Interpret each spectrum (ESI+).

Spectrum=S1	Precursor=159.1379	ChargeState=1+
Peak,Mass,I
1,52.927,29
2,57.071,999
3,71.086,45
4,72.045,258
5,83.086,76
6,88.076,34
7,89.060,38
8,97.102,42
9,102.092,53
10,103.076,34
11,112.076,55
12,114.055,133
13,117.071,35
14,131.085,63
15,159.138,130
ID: Low-mass fragments fit 102.092 C5H12NO+, 83.086 C6H11+, 57.071 C4H9+. RT = 30 s

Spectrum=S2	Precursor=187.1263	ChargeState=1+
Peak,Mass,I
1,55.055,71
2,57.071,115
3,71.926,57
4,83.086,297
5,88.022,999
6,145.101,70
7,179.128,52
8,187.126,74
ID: Low-mass fragments fit 83.086 C6H11+, 57.071 C4H9+, 55.055 C4H7+. RT = 32 s

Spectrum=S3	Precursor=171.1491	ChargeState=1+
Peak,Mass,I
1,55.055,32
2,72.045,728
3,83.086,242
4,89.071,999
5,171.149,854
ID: Low-mass fragments fit 89.071 C3H9N2O+, 83.086 C6H11+, 72.045 C3H6NO+. RT = 35 s

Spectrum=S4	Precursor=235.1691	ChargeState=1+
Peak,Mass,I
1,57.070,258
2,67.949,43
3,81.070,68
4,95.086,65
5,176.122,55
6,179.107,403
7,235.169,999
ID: Low-mass fragments fit 95.086 C7H11+, 81.070 C6H9+, 57.070 C4H9+. RT = 36 s

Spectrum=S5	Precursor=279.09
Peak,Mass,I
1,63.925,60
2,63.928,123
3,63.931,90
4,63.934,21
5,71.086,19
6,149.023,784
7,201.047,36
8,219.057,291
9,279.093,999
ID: Unassigned. RT = 40 s

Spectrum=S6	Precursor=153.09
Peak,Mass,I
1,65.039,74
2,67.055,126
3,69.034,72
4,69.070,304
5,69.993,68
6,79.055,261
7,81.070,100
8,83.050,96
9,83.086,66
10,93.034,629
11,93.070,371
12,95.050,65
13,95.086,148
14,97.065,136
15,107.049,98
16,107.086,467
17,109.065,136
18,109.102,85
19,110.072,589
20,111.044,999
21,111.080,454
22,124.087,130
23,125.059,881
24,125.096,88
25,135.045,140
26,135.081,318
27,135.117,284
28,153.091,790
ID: Low-mass fragments fit 135.081 C9H11O+, 125.096 C8H13O+, 124.087 C6H10N3+, 111.044 C6H7O2+, 109.102 C8H13+, 109.065 C7H9O+, 107.086 C8H11+, 107.049 C7H7O+, 97.065 C6H9O+, 95.086 C7H11+, 95.050 C6H7O+, 93.070 C7H9+, 93.034 C6H5O+, 83.086 C6H11+, 83.050 C5H7O+, 81.070 C6H9+, 79.055 C6H7+, 69.070 C5H9+, 69.034 C4H5O+, 67.055 C5H7+, 65.039 C5H5+. RT = 42 s

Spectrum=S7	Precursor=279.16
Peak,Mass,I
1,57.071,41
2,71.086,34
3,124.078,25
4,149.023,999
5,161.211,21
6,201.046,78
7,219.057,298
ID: Unknown. RT = 44 s

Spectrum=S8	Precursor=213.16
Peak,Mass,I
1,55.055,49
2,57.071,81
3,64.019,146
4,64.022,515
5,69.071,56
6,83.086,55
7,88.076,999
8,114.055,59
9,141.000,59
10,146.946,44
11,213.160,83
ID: Low-mass fragments fit 114.055 C5H8NO2+, 88.076 C4H10NO+, 83.086 C6H11+, 69.071 C5H9+, 57.071 C4H9+. RT = 45 s

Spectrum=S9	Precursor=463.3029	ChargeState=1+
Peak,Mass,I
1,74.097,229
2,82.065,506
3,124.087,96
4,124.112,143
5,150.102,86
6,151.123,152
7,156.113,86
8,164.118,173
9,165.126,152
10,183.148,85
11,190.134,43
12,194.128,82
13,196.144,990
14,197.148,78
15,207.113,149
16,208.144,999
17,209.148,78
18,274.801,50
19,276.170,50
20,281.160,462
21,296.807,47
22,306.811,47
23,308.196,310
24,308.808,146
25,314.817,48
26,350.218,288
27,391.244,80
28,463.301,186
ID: Low-mass fragments fit 164.118 C9H14N3+, 156.113 C7H14N3O+, 151.123 C9H15N2+, 150.102 C8H12N3+, 124.112 C8H14N+, 124.087 C6H10N3+, 82.065 C5H8N+, 74.097 C4H12N+. RT = 49 s

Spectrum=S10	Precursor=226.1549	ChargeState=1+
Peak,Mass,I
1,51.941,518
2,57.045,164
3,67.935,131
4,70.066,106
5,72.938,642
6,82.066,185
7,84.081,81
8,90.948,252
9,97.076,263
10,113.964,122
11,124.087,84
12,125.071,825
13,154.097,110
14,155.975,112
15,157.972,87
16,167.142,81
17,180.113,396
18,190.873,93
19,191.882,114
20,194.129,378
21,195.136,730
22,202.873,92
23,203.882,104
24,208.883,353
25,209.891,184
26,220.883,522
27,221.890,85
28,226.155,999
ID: Low-mass fragments fit 154.097 C7H12N3O+, 124.087 C6H10N3+, 97.076 C5H9N2+, 84.081 C5H10N+, 82.066 C5H8N+, 70.066 C4H8N+, 57.045 C2H5N2+. RT = 50 s

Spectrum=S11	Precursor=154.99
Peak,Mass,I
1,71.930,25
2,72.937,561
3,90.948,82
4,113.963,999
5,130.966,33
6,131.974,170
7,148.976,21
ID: Likely inorganic or metal-containing ion. Estimated probability 0.80. RT = 50 s

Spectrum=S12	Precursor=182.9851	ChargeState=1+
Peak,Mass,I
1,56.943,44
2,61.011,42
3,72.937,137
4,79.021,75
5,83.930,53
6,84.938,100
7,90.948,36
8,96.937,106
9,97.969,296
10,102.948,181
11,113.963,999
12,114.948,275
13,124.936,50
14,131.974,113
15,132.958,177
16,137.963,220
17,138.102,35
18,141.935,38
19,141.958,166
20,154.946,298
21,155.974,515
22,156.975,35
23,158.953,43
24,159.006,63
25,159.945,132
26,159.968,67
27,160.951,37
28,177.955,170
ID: Likely inorganic or metal-containing ion. Estimated probability 0.80. RT = 50 s

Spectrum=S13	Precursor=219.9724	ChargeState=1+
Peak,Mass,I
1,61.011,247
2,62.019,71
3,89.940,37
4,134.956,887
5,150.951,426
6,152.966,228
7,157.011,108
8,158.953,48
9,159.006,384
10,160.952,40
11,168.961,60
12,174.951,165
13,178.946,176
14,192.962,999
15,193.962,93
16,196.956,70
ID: Likely inorganic or metal-containing ion. Estimated probability 0.80. RT = 51 s

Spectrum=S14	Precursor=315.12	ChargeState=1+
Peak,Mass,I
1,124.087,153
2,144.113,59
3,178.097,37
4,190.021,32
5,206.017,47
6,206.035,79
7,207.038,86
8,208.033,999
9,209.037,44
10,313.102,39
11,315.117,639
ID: Low-mass fragments fit 144.113 C6H14N3O+, 124.087 C6H10N3+. RT = 51 s

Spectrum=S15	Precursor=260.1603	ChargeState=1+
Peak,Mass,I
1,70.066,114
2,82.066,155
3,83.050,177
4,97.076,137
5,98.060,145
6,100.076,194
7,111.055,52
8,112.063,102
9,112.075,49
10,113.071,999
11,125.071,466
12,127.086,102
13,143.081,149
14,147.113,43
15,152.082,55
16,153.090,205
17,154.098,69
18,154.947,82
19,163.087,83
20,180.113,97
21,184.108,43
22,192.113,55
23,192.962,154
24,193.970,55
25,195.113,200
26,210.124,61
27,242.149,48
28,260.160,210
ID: Low-mass fragments fit 154.098 C7H12N3O+, 143.081 C6H11N2O2+, 113.071 C5H9N2O+, 111.055 C5H7N2O+, 100.076 C5H10NO+, 98.060 C5H8NO+, 97.076 C5H9N2+, 83.050 C5H7O+, 82.066 C5H8N+, 70.066 C4H8N+. RT = 52 s

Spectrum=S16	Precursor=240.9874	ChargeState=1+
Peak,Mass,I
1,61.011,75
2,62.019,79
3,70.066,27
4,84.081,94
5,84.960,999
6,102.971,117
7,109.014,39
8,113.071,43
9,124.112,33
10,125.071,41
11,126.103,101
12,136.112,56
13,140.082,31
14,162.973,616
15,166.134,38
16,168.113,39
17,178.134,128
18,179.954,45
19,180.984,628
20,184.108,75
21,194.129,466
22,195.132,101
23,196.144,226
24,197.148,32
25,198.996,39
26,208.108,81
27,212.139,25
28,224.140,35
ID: Likely inorganic or metal-containing ion. A better scan would help confirm this. Estimated probability 0.78. RT = 52 s

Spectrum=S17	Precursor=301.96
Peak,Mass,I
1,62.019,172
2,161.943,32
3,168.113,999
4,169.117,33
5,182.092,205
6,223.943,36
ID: Likely inorganic or metal-containing ion. A better scan would help confirm this. Estimated probability 0.78. RT = 52 s

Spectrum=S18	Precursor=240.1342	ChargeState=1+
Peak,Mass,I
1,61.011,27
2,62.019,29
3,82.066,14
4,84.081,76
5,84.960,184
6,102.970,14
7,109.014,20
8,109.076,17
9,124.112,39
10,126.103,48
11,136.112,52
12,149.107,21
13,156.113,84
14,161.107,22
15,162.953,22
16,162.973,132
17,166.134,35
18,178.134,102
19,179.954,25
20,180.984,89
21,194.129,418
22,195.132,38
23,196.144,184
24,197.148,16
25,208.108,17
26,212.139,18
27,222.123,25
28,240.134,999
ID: Low-mass fragments fit 166.134 C9H16N3+, 161.107 C10H13N2+, 156.113 C7H14N3O+, 149.107 C9H13N2+, 136.112 C9H14N+, 126.103 C6H12N3+, 124.112 C8H14N+, 84.081 C5H10N+. RT = 52 s

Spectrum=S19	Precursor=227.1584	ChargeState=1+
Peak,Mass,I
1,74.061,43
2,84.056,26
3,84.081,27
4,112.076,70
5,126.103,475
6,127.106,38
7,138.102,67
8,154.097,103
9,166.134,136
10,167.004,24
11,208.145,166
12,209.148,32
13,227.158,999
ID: Low-mass fragments fit 84.081 C5H10N+. RT = 53 s

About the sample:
Organism or sample type: Euphorbiaceae
Acquired on: Q-Exactive Plus
Preparation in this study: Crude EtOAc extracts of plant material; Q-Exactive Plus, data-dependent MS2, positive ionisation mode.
Setting: New Caledonia
Extract: ethyl acetate
Method: Q-Exactive Plus, ddMS2, positive mode
Material: plant crude extract
Title: New Caledonian Euphorbiaceae part1
